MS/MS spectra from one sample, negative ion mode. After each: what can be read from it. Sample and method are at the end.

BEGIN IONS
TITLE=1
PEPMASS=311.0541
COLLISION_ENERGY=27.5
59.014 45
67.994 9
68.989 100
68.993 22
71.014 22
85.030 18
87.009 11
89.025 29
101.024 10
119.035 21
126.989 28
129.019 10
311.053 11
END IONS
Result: Fragments with one fitting formula: 101.024 C4H5O3-, 89.025 C3H5O3-, 87.009 C3H3O3-, 85.030 C4H5O2-, 71.014 C3H3O2-, 59.014 C2H3O2-. No formula scored well. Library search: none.

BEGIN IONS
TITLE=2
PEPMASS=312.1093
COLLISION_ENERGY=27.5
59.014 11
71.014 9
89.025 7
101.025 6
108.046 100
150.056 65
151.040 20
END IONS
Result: Tentatively CC(=O)Nc1ccccc1OC1OC(CO)C(O)C(O)C1O or a related isomer (C14H19NO7, [M-H]-). Estimated probability 0.50.
Annotated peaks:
151.040: C8H7O3-
150.056: C8H8NO2-
108.046: C6H6NO-
101.025: C4H5O3-
89.025: C3H5O3-
71.014: C3H3O2-
59.014: C2H3O2-
Candidates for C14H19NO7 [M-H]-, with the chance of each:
0.31 CC(=O)Nc1ccccc1OC1OC(CO)C(O)C(O)C1O
0.69 not listed

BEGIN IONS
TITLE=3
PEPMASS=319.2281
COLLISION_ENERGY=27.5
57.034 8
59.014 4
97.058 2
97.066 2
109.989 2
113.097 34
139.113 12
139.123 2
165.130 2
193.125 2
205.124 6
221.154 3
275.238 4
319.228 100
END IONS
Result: Tentatively the lipid FA 20:4;O (C20H32O3, [M-H]-). Estimated probability 0.51.
Annotated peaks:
319.228: C20H31O3- precursor
275.238: C19H31O- (loss of CO2)
221.154: C14H21O2- (loss of C6H10O)
205.124: C13H17O2-
193.125: C12H17O2-
165.130: C11H17O-
139.113: C9H15O-
113.097: C7H13O-
97.066: C6H9O-
59.014: C2H3O2-
57.034: C3H5O-

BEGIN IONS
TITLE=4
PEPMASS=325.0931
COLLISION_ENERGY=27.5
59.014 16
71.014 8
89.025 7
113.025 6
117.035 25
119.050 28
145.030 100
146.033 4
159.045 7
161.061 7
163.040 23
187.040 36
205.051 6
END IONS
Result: Tentatively O=C(C=Cc1ccc(O)cc1)OC1C(O)OC(CO)C(O)C1O or a related isomer (C15H18O8, [M-H]-). Class: Cinnamic acids and derivatives. Estimated probability 0.52.
Annotated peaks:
205.051: C11H9O4-
187.040: C11H7O3-
163.040: C9H7O3-
161.061: C10H9O2-
159.045: C10H7O2-
145.030: C9H5O2-
119.050: C8H7O-
117.035: C8H5O-
113.025: C5H5O3-
89.025: C3H5O3-
71.014: C3H3O2-
59.014: C2H3O2-
Candidates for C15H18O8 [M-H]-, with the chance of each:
0.22 O=C(C=Cc1ccc(O)cc1)OC1C(O)OC(CO)C(O)C1O
0.03 O=C(C=Cc1ccc(O)cc1)OC1C(CO)OC(O)C(O)C1O
0.75 not listed

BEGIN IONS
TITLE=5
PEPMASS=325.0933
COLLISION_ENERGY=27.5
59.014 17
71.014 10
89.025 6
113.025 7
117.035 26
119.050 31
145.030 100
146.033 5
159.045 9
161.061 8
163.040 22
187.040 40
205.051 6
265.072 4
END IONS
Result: Tentatively O=C(C=Cc1ccc(O)cc1)OC1C(O)OC(CO)C(O)C1O or a related isomer (C15H18O8, [M-H]-). Class: Cinnamic acids and derivatives. Estimated probability 0.52.
Annotated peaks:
265.072: C13H13O6- (loss of C2H4O2)
205.051: C11H9O4-
187.040: C11H7O3-
163.040: C9H7O3-
161.061: C10H9O2-
159.045: C10H7O2-
145.030: C9H5O2-
119.050: C8H7O-
117.035: C8H5O-
113.025: C5H5O3-
89.025: C3H5O3-
71.014: C3H3O2-
59.014: C2H3O2-
Candidates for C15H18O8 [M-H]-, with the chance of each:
0.21 O=C(C=Cc1ccc(O)cc1)OC1C(O)OC(CO)C(O)C1O
0.03 O=C(C=Cc1ccc(O)cc1)OC1C(CO)OC(O)C(O)C1O
0.76 not listed

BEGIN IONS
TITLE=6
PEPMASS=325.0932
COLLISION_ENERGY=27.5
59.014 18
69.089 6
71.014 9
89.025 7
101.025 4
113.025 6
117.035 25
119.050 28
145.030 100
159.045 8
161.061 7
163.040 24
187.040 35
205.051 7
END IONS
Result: Tentatively O=C(C=Cc1ccc(O)cc1)OC1C(O)OC(CO)C(O)C1O or a related isomer (C15H18O8, [M-H]-). Estimated probability 0.52.
Annotated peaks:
205.051: C11H9O4-
187.040: C11H7O3-
163.040: C9H7O3-
161.061: C10H9O2-
159.045: C10H7O2-
145.030: C9H5O2-
119.050: C8H7O-
117.035: C8H5O-
113.025: C5H5O3-
101.025: C4H5O3-
89.025: C3H5O3-
71.014: C3H3O2-
59.014: C2H3O2-
Candidates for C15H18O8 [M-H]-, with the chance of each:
0.21 O=C(C=Cc1ccc(O)cc1)OC1C(O)OC(CO)C(O)C1O
0.03 O=C(C=Cc1ccc(O)cc1)OC1C(CO)OC(O)C(O)C1O
0.76 not listed

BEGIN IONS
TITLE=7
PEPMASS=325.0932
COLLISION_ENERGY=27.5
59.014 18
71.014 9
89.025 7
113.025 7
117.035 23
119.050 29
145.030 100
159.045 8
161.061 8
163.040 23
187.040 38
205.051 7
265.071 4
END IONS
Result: Tentatively O=C(C=Cc1ccc(O)cc1)OC1C(O)OC(CO)C(O)C1O or a related isomer (C15H18O8, [M-H]-). Class: Cinnamic acids and derivatives. Estimated probability 0.52.
Annotated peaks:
205.051: C11H9O4-
187.040: C11H7O3-
163.040: C9H7O3-
161.061: C10H9O2-
159.045: C10H7O2-
145.030: C9H5O2-
119.050: C8H7O-
117.035: C8H5O-
113.025: C5H5O3-
89.025: C3H5O3-
71.014: C3H3O2-
59.014: C2H3O2-
Candidates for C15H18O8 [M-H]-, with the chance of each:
0.22 O=C(C=Cc1ccc(O)cc1)OC1C(O)OC(CO)C(O)C1O
0.03 O=C(C=Cc1ccc(O)cc1)OC1C(CO)OC(O)C(O)C1O
0.75 not listed

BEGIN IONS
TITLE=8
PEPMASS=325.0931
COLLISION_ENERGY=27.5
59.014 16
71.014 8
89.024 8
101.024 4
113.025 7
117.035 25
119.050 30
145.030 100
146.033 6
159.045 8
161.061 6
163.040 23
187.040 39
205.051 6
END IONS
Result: Tentatively O=C(C=Cc1ccc(O)cc1)OC1C(O)OC(CO)C(O)C1O or a related isomer (C15H18O8, [M-H]-). Estimated probability 0.52.
Annotated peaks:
205.051: C11H9O4-
187.040: C11H7O3-
163.040: C9H7O3-
161.061: C10H9O2-
159.045: C10H7O2-
145.030: C9H5O2-
119.050: C8H7O-
117.035: C8H5O-
113.025: C5H5O3-
101.024: C4H5O3-
89.024: C3H5O3-
71.014: C3H3O2-
59.014: C2H3O2-
Candidates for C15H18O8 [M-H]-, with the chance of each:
0.22 O=C(C=Cc1ccc(O)cc1)OC1C(O)OC(CO)C(O)C1O
0.03 O=C(C=Cc1ccc(O)cc1)OC1C(CO)OC(O)C(O)C1O
0.75 not listed

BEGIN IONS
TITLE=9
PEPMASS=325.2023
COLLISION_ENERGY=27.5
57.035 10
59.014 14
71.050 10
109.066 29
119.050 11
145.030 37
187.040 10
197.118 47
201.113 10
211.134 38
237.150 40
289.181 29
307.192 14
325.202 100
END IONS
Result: Tentatively the lipid FA 18:3;O3 (C18H30O5, [M-H]-). Estimated probability 0.65.
Annotated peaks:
325.202: C18H29O5- precursor
307.192: C18H27O4- (loss of H2O)
289.181: C18H25O3- (loss of 2 H2O)
237.150: C14H21O3- (loss of C4H8O2)
211.134: C12H19O3-
201.113: C10H17O4-
197.118: C11H17O3-
145.030: C9H5O2-
119.050: C8H7O-
109.066: C7H9O-
71.050: C4H7O-
59.014: C2H3O2-
57.035: C3H5O-

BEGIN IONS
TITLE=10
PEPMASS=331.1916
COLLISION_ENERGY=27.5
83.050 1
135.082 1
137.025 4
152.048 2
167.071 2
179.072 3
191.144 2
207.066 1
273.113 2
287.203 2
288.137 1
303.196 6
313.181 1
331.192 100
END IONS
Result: Ion C20H27O4-, likely [M-H]- of C20H28O4; structure open. Estimated probability 1.00.
Annotated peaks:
331.192: C20H27O4- precursor
313.181: C20H25O3- (loss of H2O)
288.137: C17H20O4-•
287.203: C19H27O2- (loss of CO2)
273.113: C16H17O4- (loss of C4H10)
207.066: C11H11O4-
191.144: C13H19O-
179.072: C10H11O3-
167.071: C9H11O3-
152.048: C8H8O3-•
137.025: C7H5O3-
135.082: C9H11O-
83.050: C5H7O-

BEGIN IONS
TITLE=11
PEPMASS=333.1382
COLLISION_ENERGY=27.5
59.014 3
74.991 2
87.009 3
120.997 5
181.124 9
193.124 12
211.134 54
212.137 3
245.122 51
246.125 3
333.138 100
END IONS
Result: Ion C15H25O6S-, likely [M-H]- of C15H26O6S; structure open. Estimated probability 0.89.
Annotated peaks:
333.138: C15H25O6S- precursor
245.122: C12H21O3S- (loss of C3H4O3)
211.134: C12H19O3-
193.124: C12H17O2-
181.124: C11H17O2-
120.997: C3H5O3S-
87.009: C3H3O3-
74.991: C2H3OS-
59.014: C2H3O2-

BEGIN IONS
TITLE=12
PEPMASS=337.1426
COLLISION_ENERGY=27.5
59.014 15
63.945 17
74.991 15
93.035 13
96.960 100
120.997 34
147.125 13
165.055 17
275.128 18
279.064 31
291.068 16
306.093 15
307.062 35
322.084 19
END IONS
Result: Fragments with one fitting formula: 93.035 C6H5O-, 59.014 C2H3O2-. No formula scored well. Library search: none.

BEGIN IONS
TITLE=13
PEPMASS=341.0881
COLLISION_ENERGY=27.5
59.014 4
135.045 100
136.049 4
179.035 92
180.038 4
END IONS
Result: [M-H]- of C15H18O9; probably Caffeic acid 3-glucoside, O=C(O)C=Cc1ccc(O)c(OC2OC(CO)C(O)C(O)C2O)c1 or a near isomer. Estimated probability 0.87.
Annotated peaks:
179.035: C9H7O4-
135.045: C8H7O2-
59.014: C2H3O2-
Candidates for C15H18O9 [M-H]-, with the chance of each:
0.10 Glucocaffeic acid, O=C(O)C=Cc1ccc(OC2OC(CO)C(O)C(O)C2O)c(O)c1
0.10 Caffeic acid hexoside, O=C(C=Cc1ccc(O)c(O)c1)OC1OC(CO)C(O)C(O)C1O
0.06 Caffeic acid 3-glucoside, O=C(O)C=Cc1ccc(O)c(OC2OC(CO)C(O)C(O)C2O)c1
0.74 not listed

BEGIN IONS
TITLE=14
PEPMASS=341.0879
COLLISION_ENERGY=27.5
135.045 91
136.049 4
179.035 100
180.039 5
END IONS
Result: [M-H]- of C15H18O9; probably Caffeic acid 3-glucoside, O=C(O)C=Cc1ccc(O)c(OC2OC(CO)C(O)C(O)C2O)c1 or a near isomer. Class: Organooxygen compounds. Estimated probability 0.87.
Annotated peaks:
179.035: C9H7O4-
135.045: C8H7O2-
Candidates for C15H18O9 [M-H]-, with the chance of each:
0.10 Glucocaffeic acid, O=C(O)C=Cc1ccc(OC2OC(CO)C(O)C(O)C2O)c(O)c1
0.10 Caffeic acid hexoside, O=C(C=Cc1ccc(O)c(O)c1)OC1OC(CO)C(O)C(O)C1O
0.06 Caffeic acid 3-glucoside, O=C(O)C=Cc1ccc(O)c(OC2OC(CO)C(O)C(O)C2O)c1
0.74 not listed

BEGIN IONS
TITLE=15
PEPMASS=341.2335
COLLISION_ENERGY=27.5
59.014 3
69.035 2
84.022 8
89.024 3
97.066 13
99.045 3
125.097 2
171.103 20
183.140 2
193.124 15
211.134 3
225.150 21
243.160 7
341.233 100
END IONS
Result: Tentatively the lipid FA 18:2;O3 methyl ester (C19H34O5, [M-H]-). Estimated probability 0.57.
Annotated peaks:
341.233: C19H33O5- precursor
243.160: C13H23O4- (loss of C6H10O)
225.150: C13H21O3-
211.134: C12H19O3-
193.124: C12H17O2-
183.140: C11H19O2-
171.103: C9H15O3-
125.097: C8H13O-
99.045: C5H7O2-
97.066: C6H9O-
89.024: C3H5O3-
69.035: C4H5O-
59.014: C2H3O2-

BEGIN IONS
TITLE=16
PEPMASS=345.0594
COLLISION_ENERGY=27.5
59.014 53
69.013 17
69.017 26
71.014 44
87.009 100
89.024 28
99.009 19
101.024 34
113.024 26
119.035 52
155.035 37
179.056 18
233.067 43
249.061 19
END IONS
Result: Ion C11H18ClO10-, likely [M+Cl]- of C11H18O10; structure open. Estimated probability 0.77.
Annotated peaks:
249.061: C9H13O8- (loss of C2H5ClO2)
233.067: C9H13O7-
179.056: C6H11O6-
155.035: C7H7O4-
119.035: C4H7O4-
113.024: C5H5O3-
101.024: C4H5O3-
99.009: C4H3O3-
89.024: C3H5O3-
87.009: C3H3O3-
71.014: C3H3O2-
59.014: C2H3O2-

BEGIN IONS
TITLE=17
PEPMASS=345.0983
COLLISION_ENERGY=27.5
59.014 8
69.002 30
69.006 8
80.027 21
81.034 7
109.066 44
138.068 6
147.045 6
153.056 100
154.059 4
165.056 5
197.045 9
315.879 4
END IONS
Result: Ion C18H17O7-, likely [M-H]- of C18H18O7; structure open. Estimated probability 0.86.
Annotated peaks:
197.045: C9H9O5-
165.056: C9H9O3-
153.056: C8H9O3-
147.045: C9H7O2-
109.066: C7H9O-
81.034: C5H5O-
80.027: C5H4O-•
59.014: C2H3O2-

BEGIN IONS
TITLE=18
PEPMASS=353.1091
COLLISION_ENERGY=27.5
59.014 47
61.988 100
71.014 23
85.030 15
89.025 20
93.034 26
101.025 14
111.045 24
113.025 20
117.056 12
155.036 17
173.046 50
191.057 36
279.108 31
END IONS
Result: The ion is C13H21O11-. Estimated probability 1.00.
Annotated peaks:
191.057: C7H11O6-
173.046: C7H9O5-
155.036: C7H7O4-
117.056: C5H9O3-
113.025: C5H5O3-
111.045: C6H7O2-
101.025: C4H5O3-
93.034: C6H5O-
89.025: C3H5O3-
85.030: C4H5O2-
71.014: C3H3O2-
59.014: C2H3O2-

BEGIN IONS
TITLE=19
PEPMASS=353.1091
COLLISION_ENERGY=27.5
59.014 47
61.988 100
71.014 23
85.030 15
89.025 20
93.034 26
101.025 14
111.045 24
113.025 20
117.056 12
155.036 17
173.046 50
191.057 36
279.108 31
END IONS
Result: The ion is C13H21O11-. Estimated probability 1.00.
Annotated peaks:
191.057: C7H11O6-
173.046: C7H9O5-
155.036: C7H7O4-
117.056: C5H9O3-
113.025: C5H5O3-
111.045: C6H7O2-
101.025: C4H5O3-
93.034: C6H5O-
89.025: C3H5O3-
85.030: C4H5O2-
71.014: C3H3O2-
59.014: C2H3O2-

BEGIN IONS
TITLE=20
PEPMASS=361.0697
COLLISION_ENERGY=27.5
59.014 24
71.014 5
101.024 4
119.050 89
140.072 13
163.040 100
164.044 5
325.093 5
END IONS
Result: Tentatively O=C(O)C=Cc1ccccc1OC1OC(CO)C(O)C(O)C1O or a related isomer (C15H18O8, [M+Cl]-). Estimated probability 0.68.
Annotated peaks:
325.093: C15H17O8- (loss of HCl)
163.040: C9H7O3-
119.050: C8H7O-
101.024: C4H5O3-
71.014: C3H3O2-
59.014: C2H3O2-
Candidates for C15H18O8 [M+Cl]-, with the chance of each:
0.68 O=C(O)C=Cc1ccccc1OC1OC(CO)C(O)C(O)C1O
0.08 O=C(O)C=Cc1ccc(OC2OC(CO)C(O)C(O)C2O)cc1
0.06 O=C(C=Cc1ccccc1O)OC1OC(CO)C(O)C(O)C1O
0.03 Coumaroyl Hexoside, O=C(C=Cc1ccc(O)cc1)OC1OC(CO)C(O)C(O)C1O
0.15 not listed

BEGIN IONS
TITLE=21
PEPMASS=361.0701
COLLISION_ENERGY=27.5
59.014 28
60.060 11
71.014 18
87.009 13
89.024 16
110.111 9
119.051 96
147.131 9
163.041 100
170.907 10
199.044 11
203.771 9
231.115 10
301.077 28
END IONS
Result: Tentatively O=C(O)C=Cc1ccccc1OC1OC(CO)C(O)C(O)C1O or a related isomer (C15H18O8, [M+Cl]-). Estimated probability 0.64.
Annotated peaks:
163.041: C9H7O3-
119.051: C8H7O-
89.024: C3H5O3-
87.009: C3H3O3-
71.014: C3H3O2-
59.014: C2H3O2-
Candidates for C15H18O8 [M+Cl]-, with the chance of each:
0.64 O=C(O)C=Cc1ccccc1OC1OC(CO)C(O)C(O)C1O
0.08 O=C(O)C=Cc1ccc(OC2OC(CO)C(O)C(O)C2O)cc1
0.06 O=C(C=Cc1ccccc1O)OC1OC(CO)C(O)C(O)C1O
0.03 Coumaroyl Hexoside, O=C(C=Cc1ccc(O)cc1)OC1OC(CO)C(O)C(O)C1O
0.19 not listed

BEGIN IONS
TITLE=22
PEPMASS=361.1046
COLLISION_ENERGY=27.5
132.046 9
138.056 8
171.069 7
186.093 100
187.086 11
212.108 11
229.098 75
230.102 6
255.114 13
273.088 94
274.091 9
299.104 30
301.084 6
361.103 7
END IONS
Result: Ranked ion formulas (unconfirmed): C17H17N2O7-, score 0.67. The first would be C17H18N2O7 as [M-H]-. Assuming C17H17N2O7-: peaks explained: 301.084 C15H13N2O5-, 299.104 C16H15N2O4-, 273.088 C14H13N2O4-, 255.114 C15H15N2O2-, 229.098 C13H13N2O2-, 212.108 C14H14NO-, 186.093 C12H12NO-, 138.056 C7H8NO2-, 132.046 C8H6NO-. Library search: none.

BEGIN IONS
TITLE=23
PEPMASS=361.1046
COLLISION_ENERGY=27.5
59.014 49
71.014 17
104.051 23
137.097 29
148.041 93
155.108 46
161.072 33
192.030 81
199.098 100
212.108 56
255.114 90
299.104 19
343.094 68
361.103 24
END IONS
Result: Ion C17H17N2O7-, likely [M-H]- of C17H18N2O7; structure open. Estimated probability 0.76.
Annotated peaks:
361.103: C17H17N2O7- precursor
343.094: C17H15N2O6- (loss of H2O)
299.104: C16H15N2O4- (loss of CH2O3)
255.114: C15H15N2O2-
212.108: C14H14NO-
192.030: C9H6NO4-
161.072: C9H9N2O-
148.041: C8H6NO2-
137.097: C9H13O-
104.051: C7H6N-
71.014: C3H3O2-
59.014: C2H3O2-

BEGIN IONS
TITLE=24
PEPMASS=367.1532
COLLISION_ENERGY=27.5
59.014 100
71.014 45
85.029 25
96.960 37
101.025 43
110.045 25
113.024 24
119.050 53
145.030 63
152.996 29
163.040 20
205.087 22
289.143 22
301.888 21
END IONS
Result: Ranked ion formulas (unconfirmed): C15H28O8P-, score 0.80. Assuming C15H28O8P-: main product ions: 205.087 C12H13O3-, 163.040 C9H7O3-, 152.996 C3H6O5P-, 145.030 C9H5O2-, 119.050 C8H7O-, 113.024 C5H5O3-, 101.025 C4H5O3-, 85.029 C4H5O2-, 71.014 C3H3O2-, 59.014 C2H3O2-. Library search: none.

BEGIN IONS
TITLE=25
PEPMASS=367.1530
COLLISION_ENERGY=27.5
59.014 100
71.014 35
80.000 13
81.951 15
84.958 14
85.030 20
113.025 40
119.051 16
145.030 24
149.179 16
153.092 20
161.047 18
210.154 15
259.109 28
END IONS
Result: Fragments with one fitting formula: 113.025 C5H5O3-, 85.030 C4H5O2-, 71.014 C3H3O2-, 59.014 C2H3O2-. No formula scored well. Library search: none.

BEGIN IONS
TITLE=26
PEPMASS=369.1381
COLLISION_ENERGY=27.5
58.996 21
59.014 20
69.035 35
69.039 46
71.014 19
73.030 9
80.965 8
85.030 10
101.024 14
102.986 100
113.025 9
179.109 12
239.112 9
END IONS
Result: Fragments with one fitting formula: 113.025 C5H5O3-, 101.024 C4H5O3-, 85.030 C4H5O2-, 73.030 C3H5O2-, 71.014 C3H3O2-, 69.035 C4H5O-, 59.014 C2H3O2-. No formula scored well. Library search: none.

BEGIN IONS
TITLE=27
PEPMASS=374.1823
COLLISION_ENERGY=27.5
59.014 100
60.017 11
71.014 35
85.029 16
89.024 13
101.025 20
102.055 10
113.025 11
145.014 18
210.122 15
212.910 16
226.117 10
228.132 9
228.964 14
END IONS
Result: Ion C17H28NO8-, likely [M-H]- of C17H29NO8; structure open. Estimated probability 0.81.
Annotated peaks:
145.014: C5H5O5-
113.025: C5H5O3-
102.055: C4H8NO2-
101.025: C4H5O3-
89.024: C3H5O3-
85.029: C4H5O2-
71.014: C3H3O2-
59.014: C2H3O2-

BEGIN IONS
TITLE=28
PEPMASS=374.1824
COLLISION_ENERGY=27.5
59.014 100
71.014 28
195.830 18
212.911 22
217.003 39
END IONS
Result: Tentative composition C17H28NO8-. Estimated probability 0.57.
Annotated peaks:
71.014: C3H3O2-
59.014: C2H3O2-

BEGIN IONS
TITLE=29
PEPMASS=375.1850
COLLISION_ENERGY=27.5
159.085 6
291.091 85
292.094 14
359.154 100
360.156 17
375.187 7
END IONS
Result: Ranked ion formulas (unconfirmed): C18H31O6S-, score 0.31. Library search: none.

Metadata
Source given for the study: Lygodium japonicum
Mass spectrometer: Q Exactive
Title: Reference metabolome of Lygodium japonicum, several tissues, redundant spectra removed
